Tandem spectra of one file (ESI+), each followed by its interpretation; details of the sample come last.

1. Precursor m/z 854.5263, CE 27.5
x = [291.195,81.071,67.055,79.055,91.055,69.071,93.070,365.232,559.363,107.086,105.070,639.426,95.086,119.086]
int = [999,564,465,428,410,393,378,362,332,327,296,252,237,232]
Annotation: Low-mass fragments fit 119.086 C9H11+, 107.086 C8H11+, 105.070 C8H9+, 95.086 C7H11+, 93.070 C7H9+, 91.055 C7H7+, 81.071 C6H9+, 79.055 C6H7+. Commonly read as 91.055 (benzyl or tropylium), though other structures fit.

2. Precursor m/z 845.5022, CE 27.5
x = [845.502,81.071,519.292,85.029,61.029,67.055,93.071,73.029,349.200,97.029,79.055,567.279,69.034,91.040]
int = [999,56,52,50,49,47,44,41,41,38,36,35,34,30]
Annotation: Low-mass fragments fit 97.029 C5H5O2+, 93.071 C7H9+, 91.040 C3H7O3+, 85.029 C4H5O2+, 81.071 C6H9+, 79.055 C6H7+.

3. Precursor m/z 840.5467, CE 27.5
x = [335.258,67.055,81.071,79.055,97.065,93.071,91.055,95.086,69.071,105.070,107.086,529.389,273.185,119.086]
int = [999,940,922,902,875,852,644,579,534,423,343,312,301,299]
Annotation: Low-mass fragments fit 119.086 C9H11+, 107.086 C8H11+, 105.070 C8H9+, 97.065 C6H9O+, 95.086 C7H11+, 93.071 C7H9+, 91.055 C7H7+, 81.071 C6H9+, 79.055 C6H7+. Commonly read as 91.055 (benzyl or tropylium), though other structures fit.

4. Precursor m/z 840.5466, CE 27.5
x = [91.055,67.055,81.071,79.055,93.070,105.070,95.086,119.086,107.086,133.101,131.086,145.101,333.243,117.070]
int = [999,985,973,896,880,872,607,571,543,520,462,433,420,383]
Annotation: Low-mass fragments fit 145.101 C11H13+, 133.101 C10H13+, 131.086 C10H11+, 119.086 C9H11+, 117.070 C9H9+, 107.086 C8H11+, 105.070 C8H9+, 95.086 C7H11+, 93.070 C7H9+, 91.055 C7H7+, 81.071 C6H9+, 79.055 C6H7+. Commonly read as 91.055 (benzyl or tropylium), though other structures fit.

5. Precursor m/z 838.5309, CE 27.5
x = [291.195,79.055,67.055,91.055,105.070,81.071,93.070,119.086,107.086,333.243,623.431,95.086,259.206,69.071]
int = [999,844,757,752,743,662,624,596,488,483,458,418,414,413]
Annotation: Tentative composition C45H76NO13+. Estimated probability 0.56.
Fragment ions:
67.055: C5H7+
69.071: C5H9+
79.055: C6H7+
81.071: C6H9+
91.055: C7H7+
93.070: C7H9+
95.086: C7H11+
105.070: C8H9+
107.086: C8H11+
119.086: C9H11+
259.206: C18H27O+
291.195: C18H27O3+
333.243: C21H33O3+

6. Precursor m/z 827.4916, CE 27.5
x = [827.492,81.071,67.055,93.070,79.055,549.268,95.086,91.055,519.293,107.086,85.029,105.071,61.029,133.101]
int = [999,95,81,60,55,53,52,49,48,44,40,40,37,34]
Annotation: C45H72NaO12+; most likely C45H72O12 as [M+Na]+. No structure assigned. Estimated probability 0.77.
Fragment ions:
61.029: C2H5O2+
67.055: C5H7+
79.055: C6H7+
81.071: C6H9+
85.029: C4H5O2+
91.055: C7H7+
93.070: C7H9+
95.086: C7H11+
105.071: C8H9+
107.086: C8H11+
133.101: C10H13+
519.293: C27H44NaO8+
549.268: C27H42NaO10+
827.492: C45H72NaO12+ (precursor)

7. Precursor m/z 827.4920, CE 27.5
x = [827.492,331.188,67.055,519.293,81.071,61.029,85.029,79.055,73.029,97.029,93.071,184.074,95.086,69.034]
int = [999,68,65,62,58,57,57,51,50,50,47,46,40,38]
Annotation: Low-mass fragments fit 97.029 C5H5O2+, 95.086 C7H11+, 93.071 C7H9+, 85.029 C4H5O2+.

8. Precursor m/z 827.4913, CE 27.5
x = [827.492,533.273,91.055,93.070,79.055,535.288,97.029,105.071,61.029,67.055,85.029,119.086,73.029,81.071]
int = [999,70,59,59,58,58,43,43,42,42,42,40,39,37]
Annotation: Low-mass fragments fit 119.086 C9H11+, 105.071 C8H9+, 97.029 C5H5O2+, 93.070 C7H9+, 91.055 C7H7+, 85.029 C4H5O2+, 81.071 C6H9+, 79.055 C6H7+. Commonly read as 91.055 (benzyl or tropylium), though other structures fit.

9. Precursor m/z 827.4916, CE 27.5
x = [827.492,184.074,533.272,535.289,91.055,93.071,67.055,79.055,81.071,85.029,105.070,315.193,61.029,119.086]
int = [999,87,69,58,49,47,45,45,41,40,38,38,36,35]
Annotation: Low-mass fragments fit 119.086 C9H11+, 105.070 C8H9+, 93.071 C7H9+, 91.055 C7H7+, 85.029 C4H5O2+, 81.071 C6H9+. Commonly read as 91.055 (benzyl or tropylium), though other structures fit.

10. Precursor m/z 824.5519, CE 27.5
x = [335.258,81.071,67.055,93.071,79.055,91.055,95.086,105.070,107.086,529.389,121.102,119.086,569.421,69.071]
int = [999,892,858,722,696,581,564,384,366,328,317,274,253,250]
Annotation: Low-mass fragments fit 121.102 C9H13+, 119.086 C9H11+, 107.086 C8H11+, 105.070 C8H9+, 95.086 C7H11+, 93.071 C7H9+, 91.055 C7H7+, 81.071 C6H9+. Commonly read as 91.055 (benzyl or tropylium), though other structures fit.

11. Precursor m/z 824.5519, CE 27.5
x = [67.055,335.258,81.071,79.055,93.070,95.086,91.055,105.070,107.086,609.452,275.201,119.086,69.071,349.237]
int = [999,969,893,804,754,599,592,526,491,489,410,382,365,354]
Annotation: Low-mass fragments fit 119.086 C9H11+, 107.086 C8H11+, 105.070 C8H9+, 95.086 C7H11+, 93.070 C7H9+, 91.055 C7H7+, 81.071 C6H9+, 79.055 C6H7+. Commonly read as 91.055 (benzyl or tropylium), though other structures fit.

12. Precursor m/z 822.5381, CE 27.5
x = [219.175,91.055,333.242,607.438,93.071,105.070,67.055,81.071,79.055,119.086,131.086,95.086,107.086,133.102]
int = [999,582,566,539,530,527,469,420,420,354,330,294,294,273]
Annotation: Low-mass fragments fit 133.102 C10H13+, 131.086 C10H11+, 119.086 C9H11+, 107.086 C8H11+, 105.070 C8H9+, 95.086 C7H11+, 93.071 C7H9+, 91.055 C7H7+. Commonly read as 91.055 (benzyl or tropylium), though other structures fit.

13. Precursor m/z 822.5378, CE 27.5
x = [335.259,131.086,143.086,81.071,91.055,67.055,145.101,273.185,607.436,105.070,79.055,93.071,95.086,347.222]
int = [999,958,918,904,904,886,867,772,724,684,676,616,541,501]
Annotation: Low-mass fragments fit 145.101 C11H13+, 143.086 C11H11+, 131.086 C10H11+, 105.070 C8H9+, 95.086 C7H11+, 93.071 C7H9+, 91.055 C7H7+. Commonly read as 91.055 (benzyl or tropylium), though other structures fit.

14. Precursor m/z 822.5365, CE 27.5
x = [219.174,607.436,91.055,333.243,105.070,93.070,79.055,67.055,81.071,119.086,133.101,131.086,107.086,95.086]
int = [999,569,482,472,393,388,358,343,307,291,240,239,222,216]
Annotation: Low-mass fragments fit 133.101 C10H13+, 131.086 C10H11+, 119.086 C9H11+, 107.086 C8H11+, 105.070 C8H9+, 95.086 C7H11+, 93.070 C7H9+, 91.055 C7H7+, 81.071 C6H9+, 79.055 C6H7+. Commonly read as 91.055 (benzyl or tropylium), though other structures fit.

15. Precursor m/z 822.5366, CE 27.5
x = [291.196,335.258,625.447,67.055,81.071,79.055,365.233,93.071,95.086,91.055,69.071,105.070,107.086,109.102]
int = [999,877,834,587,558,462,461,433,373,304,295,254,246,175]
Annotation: C45H76NO12+; most likely C45H72O12 as [M+NH4]+. No structure assigned. Estimated probability 0.74.
Fragment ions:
67.055: C5H7+
69.071: C5H9+
79.055: C6H7+
81.071: C6H9+
91.055: C7H7+
93.071: C7H9+
95.086: C7H11+
105.070: C8H9+
107.086: C8H11+
109.102: C8H13+
291.196: C18H27O3+
335.258: C21H35O3+
365.233: C21H33O5+
625.447: C39H61O6+

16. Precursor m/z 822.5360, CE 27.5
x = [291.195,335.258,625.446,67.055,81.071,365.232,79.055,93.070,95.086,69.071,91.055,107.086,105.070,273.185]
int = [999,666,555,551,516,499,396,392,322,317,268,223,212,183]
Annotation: C45H76NO12+; most likely C45H72O12 as [M+NH4]+. No structure assigned. Estimated probability 0.74.
Fragment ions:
67.055: C5H7+
69.071: C5H9+
79.055: C6H7+
81.071: C6H9+
91.055: C7H7+
93.070: C7H9+
95.086: C7H11+
105.070: C8H9+
107.086: C8H11+
273.185: C18H25O2+
291.195: C18H27O3+
365.232: C21H33O5+
625.446: C39H61O6+

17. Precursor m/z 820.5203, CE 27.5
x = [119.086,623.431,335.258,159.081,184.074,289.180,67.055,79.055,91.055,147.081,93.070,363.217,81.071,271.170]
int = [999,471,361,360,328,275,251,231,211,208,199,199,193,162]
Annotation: Low-mass fragments fit 119.086 C9H11+, 93.070 C7H9+, 91.055 C7H7+, 81.071 C6H9+, 79.055 C6H7+. Commonly read as 91.055 (benzyl or tropylium), though other structures fit.

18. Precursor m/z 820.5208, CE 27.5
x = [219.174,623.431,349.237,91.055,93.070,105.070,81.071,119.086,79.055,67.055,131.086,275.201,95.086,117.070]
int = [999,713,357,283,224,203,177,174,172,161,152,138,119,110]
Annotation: C45H74NO12+; most likely C45H70O12 as [M+NH4]+. No structure assigned. Estimated probability 0.87.
Possible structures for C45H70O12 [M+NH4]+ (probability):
arabidopside B, CCC=CCC1C(=O)C=CC1CCCCCCCC(=O)OCC(COC1OC(CO)C(O)C(O)C1O)OC(=O)CCCCCCCC1C=CC(=O)C1CC=CCC 0.43
not listed 0.57
Fragment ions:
67.055: C5H7+
79.055: C6H7+
81.071: C6H9+
91.055: C7H7+
93.070: C7H9+
95.086: C7H11+
105.070: C8H9+
117.070: C9H9+
119.086: C9H11+
131.086: C10H11+
219.174: C15H23O+
275.201: C18H27O2+
349.237: C21H33O4+
623.431: C39H59O6+

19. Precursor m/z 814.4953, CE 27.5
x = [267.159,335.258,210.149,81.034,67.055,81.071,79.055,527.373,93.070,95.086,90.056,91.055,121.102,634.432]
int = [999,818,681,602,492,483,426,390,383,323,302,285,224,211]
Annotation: Losses from the precursor: C6H12O6 to 634.432. Low-mass fragments fit 121.102 C9H13+, 95.086 C7H11+, 93.070 C7H9+, 91.055 C7H7+, 90.056 C3H8NO2+, 81.071 C6H9+, 81.034 C5H5O+, 79.055 C6H7+. Commonly read as 91.055 (benzyl or tropylium), though other structures fit.

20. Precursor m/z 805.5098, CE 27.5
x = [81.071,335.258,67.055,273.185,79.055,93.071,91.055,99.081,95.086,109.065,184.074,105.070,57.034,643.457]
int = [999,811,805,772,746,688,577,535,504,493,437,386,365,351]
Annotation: Losses from the precursor: C6H10O5 to 643.457. Low-mass fragments fit 109.065 C7H9O+, 105.070 C8H9+, 99.081 C6H11O+, 95.086 C7H11+, 93.071 C7H9+, 91.055 C7H7+, 81.071 C6H9+, 79.055 C6H7+. Commonly read as 91.055 (benzyl or tropylium), though other structures fit.

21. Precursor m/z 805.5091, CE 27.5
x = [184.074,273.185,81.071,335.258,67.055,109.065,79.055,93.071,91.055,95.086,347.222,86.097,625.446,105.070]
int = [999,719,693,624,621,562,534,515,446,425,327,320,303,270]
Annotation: Losses from the precursor: C6H12O6 to 625.446. Low-mass fragments fit 109.065 C7H9O+, 105.070 C8H9+, 95.086 C7H11+, 93.071 C7H9+, 91.055 C7H7+, 86.097 C5H12N+, 81.071 C6H9+, 79.055 C6H7+. Commonly read as 91.055 (benzyl or tropylium), though other structures fit.

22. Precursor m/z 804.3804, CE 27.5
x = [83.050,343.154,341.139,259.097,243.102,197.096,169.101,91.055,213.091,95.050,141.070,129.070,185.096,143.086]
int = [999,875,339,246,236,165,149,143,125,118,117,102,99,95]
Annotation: C41H58NO15+; most likely C41H54O15 as [M+NH4]+. No structure assigned. Estimated probability 0.76.
Fragment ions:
83.050: C5H7O+
91.055: C7H7+
95.050: C6H7O+
129.070: C10H9+
141.070: C11H9+
143.086: C11H11+
169.101: C13H13+
185.096: C13H13O+
197.096: C14H13O+
213.091: C14H13O2+
243.102: C15H15O3+
259.097: C15H15O4+
341.139: C20H21O5+
343.154: C20H23O5+

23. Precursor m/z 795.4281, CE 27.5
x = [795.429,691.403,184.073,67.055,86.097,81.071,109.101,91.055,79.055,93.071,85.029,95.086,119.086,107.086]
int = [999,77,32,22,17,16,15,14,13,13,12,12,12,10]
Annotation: Low-mass fragments fit 119.086 C9H11+, 109.101 C8H13+, 107.086 C8H11+, 95.086 C7H11+, 93.071 C7H9+, 91.055 C7H7+, 86.097 C5H12N+, 85.029 C4H5O2+, 81.071 C6H9+. Commonly read as 91.055 (benzyl or tropylium), though other structures fit.

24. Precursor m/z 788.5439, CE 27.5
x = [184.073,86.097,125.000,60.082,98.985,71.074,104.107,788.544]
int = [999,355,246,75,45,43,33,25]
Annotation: Likely the lipid PS 36:2 (C42H78NO10P, [M+H]+). Estimated probability 0.83.
Fragment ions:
60.082: C3H10N+
86.097: C5H12N+
98.985: H4O4P+
125.000: C2H6O4P+
184.073: C5H15NO4P+
788.544: C42H79NO10P+ (precursor)

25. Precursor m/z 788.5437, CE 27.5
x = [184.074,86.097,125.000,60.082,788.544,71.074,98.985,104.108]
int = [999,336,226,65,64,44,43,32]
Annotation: Likely the lipid PS 36:2 (C42H78NO10P, [M+H]+). Estimated probability 0.84.
Fragment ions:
60.082: C3H10N+
86.097: C5H12N+
98.985: H4O4P+
125.000: C2H6O4P+
184.074: C5H15NO4P+
788.544: C42H79NO10P+ (precursor)

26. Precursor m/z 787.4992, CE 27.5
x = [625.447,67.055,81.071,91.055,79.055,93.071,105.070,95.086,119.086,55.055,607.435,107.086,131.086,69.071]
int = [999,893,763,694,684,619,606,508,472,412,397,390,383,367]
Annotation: Losses from the precursor: C6H10O5 to 625.447, C6H12O6 to 607.435. Low-mass fragments fit 131.086 C10H11+, 119.086 C9H11+, 107.086 C8H11+, 105.070 C8H9+, 95.086 C7H11+, 93.071 C7H9+, 91.055 C7H7+, 81.071 C6H9+. Commonly read as 91.055 (benzyl or tropylium), though other structures fit.

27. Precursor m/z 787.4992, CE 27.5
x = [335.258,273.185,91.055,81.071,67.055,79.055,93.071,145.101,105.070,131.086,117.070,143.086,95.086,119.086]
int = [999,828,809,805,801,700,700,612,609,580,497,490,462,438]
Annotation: Low-mass fragments fit 145.101 C11H13+, 143.086 C11H11+, 131.086 C10H11+, 119.086 C9H11+, 117.070 C9H9+, 105.070 C8H9+, 95.086 C7H11+, 93.071 C7H9+, 91.055 C7H7+, 81.071 C6H9+, 79.055 C6H7+. Commonly read as 91.055 (benzyl or tropylium), though other structures fit.

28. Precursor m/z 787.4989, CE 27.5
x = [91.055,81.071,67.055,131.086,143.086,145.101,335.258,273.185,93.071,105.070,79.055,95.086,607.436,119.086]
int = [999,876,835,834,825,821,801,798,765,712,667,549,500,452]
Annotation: Losses from the precursor: C6H12O6 to 607.436. Low-mass fragments fit 145.101 C11H13+, 143.086 C11H11+, 131.086 C10H11+, 119.086 C9H11+, 105.070 C8H9+, 95.086 C7H11+, 93.071 C7H9+, 91.055 C7H7+, 81.071 C6H9+, 79.055 C6H7+. Commonly read as 91.055 (benzyl or tropylium), though other structures fit.

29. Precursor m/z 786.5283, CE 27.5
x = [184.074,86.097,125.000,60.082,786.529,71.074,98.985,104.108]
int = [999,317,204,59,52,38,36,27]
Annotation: Likely the lipid PC 34:4;O2 (C42H76NO10P, [M+H]+). Estimated probability 0.80.
Fragment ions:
60.082: C3H10N+
86.097: C5H12N+
125.000: C2H6O4P+
184.074: C5H15NO4P+
786.529: C42H77NO10P+ (precursor)

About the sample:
Organism listed for the study: Helianthus annuus
MS platform: Q Exactive
Data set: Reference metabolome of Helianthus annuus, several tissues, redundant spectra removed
